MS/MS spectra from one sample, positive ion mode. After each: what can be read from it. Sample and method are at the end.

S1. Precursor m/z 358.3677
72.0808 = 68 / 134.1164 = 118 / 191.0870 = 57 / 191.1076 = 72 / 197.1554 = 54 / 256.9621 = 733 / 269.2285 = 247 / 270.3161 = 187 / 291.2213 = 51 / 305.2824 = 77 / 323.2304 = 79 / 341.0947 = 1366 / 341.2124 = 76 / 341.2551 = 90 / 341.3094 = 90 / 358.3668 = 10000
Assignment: Assigned ions: 270.3161 C18H40N+, 134.1164 C6H16NO2+, 72.0808 C4H10N+. Best ion formula, uncertain: C22H48NO2+. Retention time: 1.6 min.

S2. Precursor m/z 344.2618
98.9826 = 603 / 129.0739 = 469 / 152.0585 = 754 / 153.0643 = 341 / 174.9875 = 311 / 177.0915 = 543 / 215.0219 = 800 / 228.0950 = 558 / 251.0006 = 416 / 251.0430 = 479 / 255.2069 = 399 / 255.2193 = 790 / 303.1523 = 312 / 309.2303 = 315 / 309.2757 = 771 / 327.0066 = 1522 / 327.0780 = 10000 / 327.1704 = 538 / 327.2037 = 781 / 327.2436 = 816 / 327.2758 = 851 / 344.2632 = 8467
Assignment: Best ion formula, uncertain: C19H38NO2S+. Some main peaks are unassigned, so the spectrum may be mixed. Retention time: 1.3 min.

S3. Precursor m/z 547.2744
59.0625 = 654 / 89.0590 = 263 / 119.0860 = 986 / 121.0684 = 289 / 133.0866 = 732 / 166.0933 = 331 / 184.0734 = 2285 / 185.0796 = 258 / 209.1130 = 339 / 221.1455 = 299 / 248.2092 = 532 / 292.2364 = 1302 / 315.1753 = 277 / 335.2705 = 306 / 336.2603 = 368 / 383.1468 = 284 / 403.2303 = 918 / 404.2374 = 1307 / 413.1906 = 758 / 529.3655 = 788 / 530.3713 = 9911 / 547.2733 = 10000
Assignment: Low-mass fragments fit 133.0866 C6H13O3+, 119.0860 C9H11+. Retention time: 1.4 min.

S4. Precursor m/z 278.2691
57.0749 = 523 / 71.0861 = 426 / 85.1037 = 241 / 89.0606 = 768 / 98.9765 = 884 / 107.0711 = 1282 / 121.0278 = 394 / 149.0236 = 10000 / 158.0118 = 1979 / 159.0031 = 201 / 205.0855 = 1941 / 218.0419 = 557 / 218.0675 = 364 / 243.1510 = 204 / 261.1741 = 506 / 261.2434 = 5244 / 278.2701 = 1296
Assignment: Losses from the precursor: NH3 to 261.2434. Low-mass fragments fit 107.0711 C4H11O3+. Retention time: 1.6 min.

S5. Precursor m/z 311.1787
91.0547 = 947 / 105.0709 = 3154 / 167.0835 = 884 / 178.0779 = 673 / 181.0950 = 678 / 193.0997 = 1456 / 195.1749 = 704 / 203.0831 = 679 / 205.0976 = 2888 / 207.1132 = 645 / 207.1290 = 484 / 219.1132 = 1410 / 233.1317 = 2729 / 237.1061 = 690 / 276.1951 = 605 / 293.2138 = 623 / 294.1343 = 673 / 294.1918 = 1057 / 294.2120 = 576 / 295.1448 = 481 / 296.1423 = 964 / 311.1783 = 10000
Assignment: Losses from the precursor: C6H6 to 233.1317. Low-mass fragments fit 91.0547 C7H7+. Often a marker: 91.0547 (benzyl or tropylium); isomers are possible. Retention time: 1.4 min.

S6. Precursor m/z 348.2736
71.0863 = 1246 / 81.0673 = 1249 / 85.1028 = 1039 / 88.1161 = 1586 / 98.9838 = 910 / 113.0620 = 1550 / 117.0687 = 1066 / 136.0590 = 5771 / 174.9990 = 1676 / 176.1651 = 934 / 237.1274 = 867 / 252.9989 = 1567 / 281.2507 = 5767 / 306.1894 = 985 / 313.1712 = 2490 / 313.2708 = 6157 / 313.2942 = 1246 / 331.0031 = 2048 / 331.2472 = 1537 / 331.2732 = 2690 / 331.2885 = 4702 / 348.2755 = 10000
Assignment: Losses from the precursor: NH3 to 331.2472. Low-mass fragments fit 71.0863 C5H11+. Retention time: 1.6 min.

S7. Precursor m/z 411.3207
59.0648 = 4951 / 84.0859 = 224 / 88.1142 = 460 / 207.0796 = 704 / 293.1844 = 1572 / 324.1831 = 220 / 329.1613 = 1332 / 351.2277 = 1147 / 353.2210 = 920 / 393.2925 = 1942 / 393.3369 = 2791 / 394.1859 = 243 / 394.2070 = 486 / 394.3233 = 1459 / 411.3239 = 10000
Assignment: The ion is C23H43N2O4+. Another ion of the same compound would help confirm this. Retention time: 1.6 min.

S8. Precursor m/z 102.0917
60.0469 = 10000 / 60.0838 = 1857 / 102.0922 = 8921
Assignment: Best ion formula, uncertain: C5H12NO+. Retention time: 1.5 min.

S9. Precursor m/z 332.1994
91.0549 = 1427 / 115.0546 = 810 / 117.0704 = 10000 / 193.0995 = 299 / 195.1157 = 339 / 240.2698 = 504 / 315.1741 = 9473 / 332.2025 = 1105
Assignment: Losses from the precursor: NH3 to 315.1741. Main product ions: 315.1741 C23H23O+, 117.0704 C9H9+, 115.0546 C9H7+, 91.0549 C7H7+. Best ion formula, uncertain: C23H26NO+. Retention time: 1.6 min.

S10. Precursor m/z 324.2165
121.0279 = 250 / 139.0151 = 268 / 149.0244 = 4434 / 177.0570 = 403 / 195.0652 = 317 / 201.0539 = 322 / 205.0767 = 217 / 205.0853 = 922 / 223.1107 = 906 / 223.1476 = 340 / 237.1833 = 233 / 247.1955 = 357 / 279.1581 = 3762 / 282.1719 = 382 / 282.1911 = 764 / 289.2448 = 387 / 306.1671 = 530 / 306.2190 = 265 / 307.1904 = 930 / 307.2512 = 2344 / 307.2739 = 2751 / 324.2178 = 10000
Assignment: Losses from the precursor: NH3 to 307.1904, C2H7N to 279.1581. Best ion formula, uncertain: C18H30NO4+. Retention time: 1.6 min.

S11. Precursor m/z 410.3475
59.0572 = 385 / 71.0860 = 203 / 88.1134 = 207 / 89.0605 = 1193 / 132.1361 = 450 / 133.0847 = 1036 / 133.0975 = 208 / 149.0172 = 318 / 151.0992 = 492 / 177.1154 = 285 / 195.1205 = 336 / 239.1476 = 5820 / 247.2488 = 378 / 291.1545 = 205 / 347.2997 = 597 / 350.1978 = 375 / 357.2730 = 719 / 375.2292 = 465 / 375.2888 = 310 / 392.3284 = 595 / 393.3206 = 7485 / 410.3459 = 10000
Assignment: Losses from the precursor: NH3 to 393.3206. Likely formula C21H44O6 ([M+NH4]+, ion C21H48NO6+). Likely class: Organooxygen compounds. A better scan would help confirm this. Retention time: 1.4 min.
Ranked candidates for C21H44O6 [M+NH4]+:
  2-[2-[2-[2-(2-undecoxyethoxy)ethoxy]ethoxy]ethoxy]ethanol, CCCCCCCCCCCOCCOCCOCCOCCOCCO, p=0.42
  CCCCCCCC(C)CCOCCOCCOCCOCCOCCO, p=0.03
  CC(C)CCCCCCCCOCCOCCOCCOCCOCCO, p=0.03
  other, p=0.52

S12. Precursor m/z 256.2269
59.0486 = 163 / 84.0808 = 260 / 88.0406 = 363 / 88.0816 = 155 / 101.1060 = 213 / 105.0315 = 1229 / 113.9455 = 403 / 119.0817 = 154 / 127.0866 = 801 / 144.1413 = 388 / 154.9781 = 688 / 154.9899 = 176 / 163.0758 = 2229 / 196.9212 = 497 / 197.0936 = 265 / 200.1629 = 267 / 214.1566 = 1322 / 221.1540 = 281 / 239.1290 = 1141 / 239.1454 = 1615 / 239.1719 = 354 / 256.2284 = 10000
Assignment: Low-mass fragments fit 84.0808 C5H10N+, 59.0486 C3H7O+. Retention time: 1.6 min.

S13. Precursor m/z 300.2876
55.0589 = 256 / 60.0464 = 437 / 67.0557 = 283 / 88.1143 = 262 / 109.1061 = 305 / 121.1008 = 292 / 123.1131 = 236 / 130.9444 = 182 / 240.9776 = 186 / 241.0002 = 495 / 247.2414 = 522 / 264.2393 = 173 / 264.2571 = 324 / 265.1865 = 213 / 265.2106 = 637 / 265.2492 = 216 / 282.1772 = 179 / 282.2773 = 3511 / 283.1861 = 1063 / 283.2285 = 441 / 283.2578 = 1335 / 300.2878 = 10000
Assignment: Losses from the precursor: H2O to 282.2773. Peaks explained: 282.2773 C18H36NO+, 247.2414 C18H31+, 121.1008 C9H13+. The ion is C18H38NO2+. Retention time: 1.4 min.

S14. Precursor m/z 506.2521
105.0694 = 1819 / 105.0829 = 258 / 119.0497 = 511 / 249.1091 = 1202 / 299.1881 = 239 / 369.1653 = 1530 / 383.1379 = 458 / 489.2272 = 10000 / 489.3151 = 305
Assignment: Losses from the precursor: NH3 to 489.2272. Peaks explained: 489.2272 C30H33O6+, 119.0497 C8H7O+, 105.0694 C8H9+. Best ion formula, uncertain: C30H36NO6+. Retention time: 1.4 min.

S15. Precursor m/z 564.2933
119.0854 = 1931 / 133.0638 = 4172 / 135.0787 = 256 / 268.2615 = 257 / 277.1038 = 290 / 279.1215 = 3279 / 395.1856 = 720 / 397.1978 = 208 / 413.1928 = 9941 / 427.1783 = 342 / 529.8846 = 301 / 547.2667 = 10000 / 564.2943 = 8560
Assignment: Losses from the precursor: NH3 to 547.2667. Peaks explained: 547.2667 C33H39O7+, 413.1928 C24H29O6+. Likely formula C33H38O7 ([M+NH4]+, ion C33H42NO7+). Retention time: 1.4 min.

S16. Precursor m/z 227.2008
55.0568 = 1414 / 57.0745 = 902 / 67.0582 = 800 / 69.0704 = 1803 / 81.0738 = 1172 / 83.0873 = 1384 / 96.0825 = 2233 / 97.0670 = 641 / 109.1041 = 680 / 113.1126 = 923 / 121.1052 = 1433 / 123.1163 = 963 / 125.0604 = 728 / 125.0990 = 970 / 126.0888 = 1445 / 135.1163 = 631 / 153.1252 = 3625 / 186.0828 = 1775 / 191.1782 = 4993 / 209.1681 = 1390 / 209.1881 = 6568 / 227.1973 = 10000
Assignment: Low-mass fragments fit 123.1163 C9H15+, 69.0704 C5H9+. Retention time: 1.4 min.

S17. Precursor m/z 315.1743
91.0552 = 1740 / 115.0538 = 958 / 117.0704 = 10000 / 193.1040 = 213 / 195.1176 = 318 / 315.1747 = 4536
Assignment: Fragment formulas: 117.0704 C9H9+, 115.0538 C9H7+, 91.0552 C7H7+. Best ion formula, uncertain: C23H23O+. Retention time: 1.6 min.

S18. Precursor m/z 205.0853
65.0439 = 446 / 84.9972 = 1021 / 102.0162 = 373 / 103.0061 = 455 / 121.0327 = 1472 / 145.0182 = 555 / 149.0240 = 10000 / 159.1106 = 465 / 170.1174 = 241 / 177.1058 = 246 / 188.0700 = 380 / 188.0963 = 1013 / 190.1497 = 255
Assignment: Losses from the precursor: C4H8 to 149.0240. Best ion formula, uncertain: C12H13O3+. May be an in-source fragment. Retention time: 1.6 min.

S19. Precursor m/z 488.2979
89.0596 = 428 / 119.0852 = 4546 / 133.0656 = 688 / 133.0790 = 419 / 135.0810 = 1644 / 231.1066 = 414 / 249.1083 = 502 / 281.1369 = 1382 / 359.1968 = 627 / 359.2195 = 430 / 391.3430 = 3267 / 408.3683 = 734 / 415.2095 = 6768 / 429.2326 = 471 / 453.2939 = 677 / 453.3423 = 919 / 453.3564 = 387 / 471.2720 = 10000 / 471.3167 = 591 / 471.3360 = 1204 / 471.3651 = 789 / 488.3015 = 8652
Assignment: Losses from the precursor: NH3 to 471.2720. Low-mass fragments fit 135.0810 C9H11O+, 119.0852 C9H11+. Retention time: 1.4 min.

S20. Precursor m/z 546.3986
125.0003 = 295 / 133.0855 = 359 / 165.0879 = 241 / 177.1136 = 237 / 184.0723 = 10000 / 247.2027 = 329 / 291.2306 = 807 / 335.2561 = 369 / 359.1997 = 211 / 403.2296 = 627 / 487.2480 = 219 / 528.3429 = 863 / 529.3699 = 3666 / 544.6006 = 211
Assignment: No confident match or formula. Retention time: 1.5 min.

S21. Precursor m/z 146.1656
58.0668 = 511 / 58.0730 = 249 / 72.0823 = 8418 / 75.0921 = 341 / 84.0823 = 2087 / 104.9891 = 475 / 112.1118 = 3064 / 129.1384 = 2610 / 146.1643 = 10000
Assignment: Losses from the precursor: NH3 to 129.1384. Best ion formula, uncertain: C7H20N3+. A better scan would help confirm this. Some main peaks are unassigned, so the spectrum may be mixed. Retention time: 1.5 min.

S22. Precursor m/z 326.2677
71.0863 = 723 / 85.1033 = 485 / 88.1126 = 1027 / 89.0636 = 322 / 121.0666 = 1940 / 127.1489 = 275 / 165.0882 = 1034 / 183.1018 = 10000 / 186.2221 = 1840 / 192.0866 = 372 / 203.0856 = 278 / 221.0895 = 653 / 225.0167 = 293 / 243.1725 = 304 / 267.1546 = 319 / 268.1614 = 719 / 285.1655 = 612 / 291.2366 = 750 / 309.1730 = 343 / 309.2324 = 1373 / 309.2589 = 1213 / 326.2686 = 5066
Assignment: Tentative formulas, best first: C19H36NO3+ (34% of fragment height). Top candidate: [M+H]+ of C19H35NO3. Under C19H36NO3+: assigned ions: 186.2221 C12H28N+, 183.1018 C10H15O3+, 88.1126 C5H14N+, 71.0863 C5H11+. Retention time: 1.6 min.

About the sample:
Sample origin: Homo sapiens
Genotype: empty vector
Strain: HuH-7_Lok
Treatment: BSA-oleic acid
Material: cells
Time: 24 hours
Dose: 200 uM
Method: positive mode QTOF
Medium: delipidated serum DMEM
Title: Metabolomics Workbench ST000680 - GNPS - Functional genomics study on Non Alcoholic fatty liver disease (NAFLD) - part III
